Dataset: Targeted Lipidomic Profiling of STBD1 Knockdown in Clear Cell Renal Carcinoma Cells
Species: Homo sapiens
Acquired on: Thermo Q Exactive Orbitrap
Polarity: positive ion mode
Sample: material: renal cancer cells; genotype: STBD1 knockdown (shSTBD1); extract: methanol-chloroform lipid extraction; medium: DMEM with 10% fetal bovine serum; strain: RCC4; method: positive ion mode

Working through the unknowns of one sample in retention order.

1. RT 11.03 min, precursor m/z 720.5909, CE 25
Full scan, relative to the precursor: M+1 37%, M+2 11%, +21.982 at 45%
# strong [above 50% of base peak]
184.0735 [C5H15NO4P+]
# weak [below 10%]
86.0971, 579.5374 [C37H71O4+], 720.5933 [C40H83NO7P+ precursor]
Call: Likely the lipid PC O-32:0 (C40H82NO7P, [M+H]+). Confidence 0.86.

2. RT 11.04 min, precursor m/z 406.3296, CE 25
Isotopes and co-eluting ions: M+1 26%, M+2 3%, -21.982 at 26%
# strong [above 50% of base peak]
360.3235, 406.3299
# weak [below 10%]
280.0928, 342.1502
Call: Tentative composition C23H45NNaO3+. This scan alone may not settle the call.

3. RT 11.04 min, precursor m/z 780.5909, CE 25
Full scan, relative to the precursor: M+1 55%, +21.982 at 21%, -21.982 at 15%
# strong [above 50% of base peak]
389.3044, 417.3371 [C27H45O3+]
# medium [10-50%]
81.0704 [C6H9+], 93.0706 [C7H9+], 95.0862 [C7H11+], 146.9817, 184.0745 [C5H15NO4P+], 364.2599, 391.3211, 392.2924
Call: Ion formula C45H83NO7P+; adduct and structure open. Confidence 0.99.

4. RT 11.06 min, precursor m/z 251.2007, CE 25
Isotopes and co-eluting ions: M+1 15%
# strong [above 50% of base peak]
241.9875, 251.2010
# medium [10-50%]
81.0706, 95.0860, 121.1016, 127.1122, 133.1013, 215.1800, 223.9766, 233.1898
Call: Ion formula C16H27O2+; adduct and structure open.

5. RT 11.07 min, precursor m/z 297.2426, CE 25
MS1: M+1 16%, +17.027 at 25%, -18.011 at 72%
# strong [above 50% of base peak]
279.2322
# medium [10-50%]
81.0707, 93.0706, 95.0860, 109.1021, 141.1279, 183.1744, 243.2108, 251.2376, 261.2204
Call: Ion formula C18H33O3+; adduct and structure open.

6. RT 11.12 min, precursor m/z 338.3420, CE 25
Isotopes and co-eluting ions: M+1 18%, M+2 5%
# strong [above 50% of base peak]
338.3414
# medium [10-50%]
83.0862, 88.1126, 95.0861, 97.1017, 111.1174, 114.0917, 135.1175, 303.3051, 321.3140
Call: Neutral losses: H2O + NH3 to 303.3051. Small ions: 135.1175 C10H15+, 114.0917 C6H12NO+, 111.1174 C8H15+, 97.1017 C7H13+, 95.0861 C7H11+, 88.1126 C5H14N+, 83.0862 C6H11+. Formula: undetermined. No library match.

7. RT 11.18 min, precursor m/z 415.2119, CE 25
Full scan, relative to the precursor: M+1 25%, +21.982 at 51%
# strong [above 50% of base peak]
119.0859 [C9H11+]
# weak [below 10%]
155.0132, 266.8794, 312.6787
Call: Tentative composition C24H31O6+. Confidence 0.81.
Candidates for C24H30O6 [M+H]+, with the chance of each: Dimethyldibenzylidene sorbitol, Cc1ccc(C2OC3COC(c4ccc(C)c(C)c4)OC3C(C(O)CO)O2)cc1C 28% | CCc1ccc(C2OC3COC(c4ccc(CC)cc4)OC3C(C(O)CO)O2)cc1 7% | other 65%

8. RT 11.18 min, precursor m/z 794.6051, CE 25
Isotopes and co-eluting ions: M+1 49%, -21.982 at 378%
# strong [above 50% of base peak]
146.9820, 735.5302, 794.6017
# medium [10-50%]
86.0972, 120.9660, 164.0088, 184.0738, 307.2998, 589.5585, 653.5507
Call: Small ions: 86.0972 C5H12N+. Formula: undetermined. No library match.

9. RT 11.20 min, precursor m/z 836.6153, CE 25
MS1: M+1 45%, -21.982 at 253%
# strong [above 50% of base peak]
146.9819 [C2H5NaO4P+], 653.5347
# medium [10-50%]
86.0971 [C5H12N+], 184.0736, 631.5641, 709.5112, 777.5356, 836.6124 [C46H88NNaO8P+ precursor]
# weak [below 10%]
81.0707 [C6H9+], 768.5834
Call: Ion C46H88NNaO8P+, likely [M+Na]+ of C46H88NO8P; structure open. Class: Glycerophospholipids. This scan alone may not settle the call. Confidence 0.82.

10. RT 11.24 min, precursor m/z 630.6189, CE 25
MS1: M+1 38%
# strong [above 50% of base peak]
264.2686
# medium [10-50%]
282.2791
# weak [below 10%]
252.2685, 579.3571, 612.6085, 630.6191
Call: Ion formula C42H80NO2+; adduct and structure open.

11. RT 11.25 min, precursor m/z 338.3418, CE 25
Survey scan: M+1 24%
# strong [above 50% of base peak]
88.1128 [C5H14N+], 321.3160 [C22H41O+ (NH3 lost)], 338.3420 [C22H44NO+ precursor]
# medium [10-50%]
81.0707 [C6H9+], 83.0863 [C6H11+], 95.0865 [C7H11+], 97.1018 [C7H13+], 109.1016 [C8H13+], 111.1174 [C8H15+], 303.3048
Call: Ion C22H44NO+, likely [M+H]+ of C22H43NO; structure open. Class: Fatty Acyls. Confidence 0.90.

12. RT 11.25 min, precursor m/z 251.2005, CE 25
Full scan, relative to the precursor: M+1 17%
# strong [above 50% of base peak]
241.9874, 251.2008 [C16H27O2+ precursor]
# medium [10-50%]
95.0860 [C7H11+], 107.0859 [C8H11+], 121.1014 [C9H13+], 123.1166 [C9H15+], 133.1015 [C10H13+], 215.1802 [C16H23+ (2 H2O lost)], 223.9767, 233.1900
Call: Ion formula C16H27O2+; adduct and structure open. Confidence 0.91.

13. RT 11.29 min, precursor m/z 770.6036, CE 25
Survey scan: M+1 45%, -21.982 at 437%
# strong [above 50% of base peak]
146.9819 [C2H5NaO4P+], 711.5301, 770.6036 [C42H86NNaO7P+ precursor]
# medium [10-50%]
85.1019 [C6H13+], 86.0972 [C5H12N+], 184.0738, 565.5571 [C37H73O3+], 587.5375
# weak [below 10%]
79.0589, 99.1172 [C7H15+]
Call: Ion formula C42H86NNaO7P+; adduct and structure open. Class: Glycerophospholipids. Another ion of the same compound would help confirm this. Confidence 0.98.

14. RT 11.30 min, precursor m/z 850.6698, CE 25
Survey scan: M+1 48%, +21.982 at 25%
# strong [above 50% of base peak]
184.0736 [C5H15NO4P+]
# weak [below 10%]
86.0972 [C5H12N+], 125.0002, 146.9821, 167.9800, 185.9910, 667.5688, 791.5511
Call: Likely the lipid PC O-42:5 (C50H92NO7P, [M+H]+). Confidence 0.87.

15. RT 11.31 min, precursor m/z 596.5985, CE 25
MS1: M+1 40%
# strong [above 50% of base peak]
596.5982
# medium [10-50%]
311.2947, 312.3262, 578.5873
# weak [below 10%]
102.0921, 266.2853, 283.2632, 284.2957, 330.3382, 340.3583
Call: Ion formula C38H78NO3+; adduct and structure open.

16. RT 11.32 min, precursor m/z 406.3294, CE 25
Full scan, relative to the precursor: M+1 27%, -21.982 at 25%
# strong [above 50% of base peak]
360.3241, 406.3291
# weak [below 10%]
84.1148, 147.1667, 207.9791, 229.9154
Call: Tentative composition C23H45NNaO3+.

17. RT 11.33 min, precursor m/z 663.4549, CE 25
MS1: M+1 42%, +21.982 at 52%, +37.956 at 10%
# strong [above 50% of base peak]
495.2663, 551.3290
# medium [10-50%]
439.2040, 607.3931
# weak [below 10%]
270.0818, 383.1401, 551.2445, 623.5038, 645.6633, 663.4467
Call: [M+H]+ of C42H63O4P, probably Tris(2,4-di-tert-butylphenyl)phosphate, CC(C)(C)c1ccc(OP(=O)(Oc2ccc(C(C)(C)C)cc2C(C)(C)C)Oc2ccc(C(C)(C)C)cc2C(C)(C)C)c(C(C)(C)C)c1.

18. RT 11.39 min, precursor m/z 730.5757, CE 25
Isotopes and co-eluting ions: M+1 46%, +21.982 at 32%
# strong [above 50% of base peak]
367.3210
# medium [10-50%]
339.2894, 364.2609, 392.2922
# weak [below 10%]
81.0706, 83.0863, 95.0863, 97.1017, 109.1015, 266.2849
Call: Ion formula C41H81NO7P+; adduct and structure open.

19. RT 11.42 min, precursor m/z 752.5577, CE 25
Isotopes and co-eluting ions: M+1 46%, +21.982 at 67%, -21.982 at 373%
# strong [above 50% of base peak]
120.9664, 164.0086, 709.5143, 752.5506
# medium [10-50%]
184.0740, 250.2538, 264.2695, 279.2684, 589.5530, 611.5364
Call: Formula: undetermined. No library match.

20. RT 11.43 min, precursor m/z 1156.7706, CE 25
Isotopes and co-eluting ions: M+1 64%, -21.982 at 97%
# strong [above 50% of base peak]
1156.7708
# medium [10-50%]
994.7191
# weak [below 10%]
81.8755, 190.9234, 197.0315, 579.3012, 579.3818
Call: Ion C60H111NNaO18+, likely [M+Na]+ of C60H111NO18; structure open. Confidence 0.72.
Candidates for C60H111NO18 [M+Na]+, with the chance of each: CCCCCCCCC=CCCCCCCCCCCCCCC(=O)NC(COC1OC(CO)C(OC2OC(CO)C(OC3OC(CO)C(O)C(O)C3O)C(O)C2O)C(O)C1O)C(O)C=CCCCCCCCCCCCCC 17% | iGb3Cer d18:1/24:1, CCCCCCCCC=CCCCCCCCCCCCCCC(=O)NC(COC1OC(CO)C(OC2OC(CO)C(O)C(OC3OC(CO)C(O)C(O)C3O)C2O)C(O)C1O)C(O)C=CCCCCCCCCCCCCC 14% | CCCC=CCCC=CC(O)C(COC1OC(CO)C(OC2OC(CO)C(OC3OC(CO)C(O)C(O)C3O)C(O)C2O)C(O)C1O)NC(=O)CCCCCCCCCCCCCCCCCCCCCCCCCCCCC 4% | CCCCCCCCCCCCCCCCCCCCCCCCCCCCCC=CCCC=CC(O)C(COC1OC(CO)C(OC2OC(CO)C(OC3OC(CO)C(O)C(O)C3O)C(O)C2O)C(O)C1O)NC(=O)CCC 4% | CCCCC=CCCC=CC(O)C(COC1OC(CO)C(OC2OC(CO)C(OC3OC(CO)C(O)C(O)C3O)C(O)C2O)C(O)C1O)NC(=O)CCCCCCCCCCCCCCCCCCCCCCCCCCCC 3% | other 58%

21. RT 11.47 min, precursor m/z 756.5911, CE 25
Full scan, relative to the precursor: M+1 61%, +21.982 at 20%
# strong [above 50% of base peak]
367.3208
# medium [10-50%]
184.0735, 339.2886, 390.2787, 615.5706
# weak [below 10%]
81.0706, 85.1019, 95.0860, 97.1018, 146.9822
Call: Ion formula C43H83NO7P+; adduct and structure open.

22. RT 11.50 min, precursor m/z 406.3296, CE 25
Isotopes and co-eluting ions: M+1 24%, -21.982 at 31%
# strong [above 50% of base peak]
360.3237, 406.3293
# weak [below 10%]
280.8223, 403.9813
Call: Tentative composition C23H45NNaO3+. This scan alone may not settle the call.

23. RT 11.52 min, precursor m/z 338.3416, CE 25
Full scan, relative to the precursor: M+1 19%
# strong [above 50% of base peak]
338.3418 [C22H44NO+ precursor]
# medium [10-50%]
83.0860 [C6H11+], 88.1128 [C5H14N+], 95.0863 [C7H11+], 97.1016 [C7H13+], 111.1169 [C8H15+], 114.0916 [C6H12NO+], 135.1171 [C10H15+], 303.3048, 321.3155
Call: Ion C22H44NO+, likely [M+H]+ of C22H43NO; structure open. Confidence 0.93.

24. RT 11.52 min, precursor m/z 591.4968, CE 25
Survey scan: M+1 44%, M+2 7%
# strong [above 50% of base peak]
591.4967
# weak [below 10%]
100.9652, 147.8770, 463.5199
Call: Ion formula C35H68NaO5+; adduct and structure open. This scan alone may not settle the call.

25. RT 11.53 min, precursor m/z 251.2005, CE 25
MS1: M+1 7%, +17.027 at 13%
# strong [above 50% of base peak]
241.9873, 251.2008 [C16H27O2+ precursor]
# medium [10-50%]
93.0702 [C7H9+], 95.0861 [C7H11+], 107.0861 [C8H11+], 121.1014 [C9H13+], 133.1010 [C10H13+], 215.1799 [C16H23+ (2 H2O lost)], 223.9767, 233.1898
Call: Ion formula C16H27O2+; adduct and structure open. Confidence 0.91.

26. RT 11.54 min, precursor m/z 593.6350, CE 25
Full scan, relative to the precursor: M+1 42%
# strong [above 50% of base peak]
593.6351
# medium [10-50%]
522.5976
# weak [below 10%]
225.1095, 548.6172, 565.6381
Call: Tentative composition C39H81N2O+.

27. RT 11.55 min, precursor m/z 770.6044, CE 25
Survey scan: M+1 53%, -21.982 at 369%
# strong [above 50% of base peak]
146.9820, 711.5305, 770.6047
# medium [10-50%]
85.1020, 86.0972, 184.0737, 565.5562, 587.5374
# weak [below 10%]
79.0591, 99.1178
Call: Ion formula C42H86NNaO7P+; adduct and structure open. Another ion of the same compound would help confirm this.

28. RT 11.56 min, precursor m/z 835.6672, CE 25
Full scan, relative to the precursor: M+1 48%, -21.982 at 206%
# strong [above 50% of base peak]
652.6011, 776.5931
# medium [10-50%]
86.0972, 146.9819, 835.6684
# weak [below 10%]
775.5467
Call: Ion formula C47H93N2NaO6P+; adduct and structure open.

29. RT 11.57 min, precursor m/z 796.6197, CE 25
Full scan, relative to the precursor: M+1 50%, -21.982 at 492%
# strong [above 50% of base peak]
146.9819 [C2H5NaO4P+], 737.5461, 796.6191 [C44H88NNaO7P+ precursor]
# medium [10-50%]
85.1019 [C6H13+], 86.0971 [C5H12N+], 184.0737, 591.5718 [C37H76NaO3+], 613.5541 [C39H74NaO3+]
# weak [below 10%]
81.9498, 262.2544 [C18H32N+]
Call: Tentative composition C44H88NNaO7P+. Confidence 0.76.

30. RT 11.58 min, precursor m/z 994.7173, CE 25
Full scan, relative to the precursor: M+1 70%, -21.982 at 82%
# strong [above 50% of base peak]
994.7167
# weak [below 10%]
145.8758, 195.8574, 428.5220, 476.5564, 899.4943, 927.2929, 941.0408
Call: Ion formula C54H101NNaO13+; adduct and structure open. Another ion of the same compound would help confirm this.

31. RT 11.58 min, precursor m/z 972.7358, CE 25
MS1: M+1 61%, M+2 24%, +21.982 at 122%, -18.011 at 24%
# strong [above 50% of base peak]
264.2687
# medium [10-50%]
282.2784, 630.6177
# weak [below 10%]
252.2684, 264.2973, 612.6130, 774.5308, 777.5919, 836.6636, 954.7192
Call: Ion formula C54H102NO13+; adduct and structure open. Another ion of the same compound would help confirm this.

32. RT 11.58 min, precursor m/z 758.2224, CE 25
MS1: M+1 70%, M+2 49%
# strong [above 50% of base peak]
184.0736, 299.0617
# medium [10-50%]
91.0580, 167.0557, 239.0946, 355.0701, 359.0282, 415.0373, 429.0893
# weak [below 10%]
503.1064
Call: Likely siloxane background ion. Confidence 0.95.

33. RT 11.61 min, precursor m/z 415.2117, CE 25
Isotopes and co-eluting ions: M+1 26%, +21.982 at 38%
# strong [above 50% of base peak]
119.0859 [C9H11+]
# weak [below 10%]
89.0605, 133.0644
Call: Tentative composition C24H31O6+. Confidence 0.69.
Candidates for C24H30O6 [M+H]+, with the chance of each: Dimethyldibenzylidene sorbitol, Cc1ccc(C2OC3COC(c4ccc(C)c(C)c4)OC3C(C(O)CO)O2)cc1C 13% | CCc1ccc(C2OC3COC(c4ccc(CC)cc4)OC3C(C(O)CO)O2)cc1 7% | other 80%

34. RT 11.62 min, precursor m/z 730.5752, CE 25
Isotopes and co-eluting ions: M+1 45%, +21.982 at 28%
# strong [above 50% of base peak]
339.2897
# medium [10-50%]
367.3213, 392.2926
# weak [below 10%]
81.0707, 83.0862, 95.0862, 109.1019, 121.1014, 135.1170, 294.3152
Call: Ion formula C41H81NO7P+; adduct and structure open.
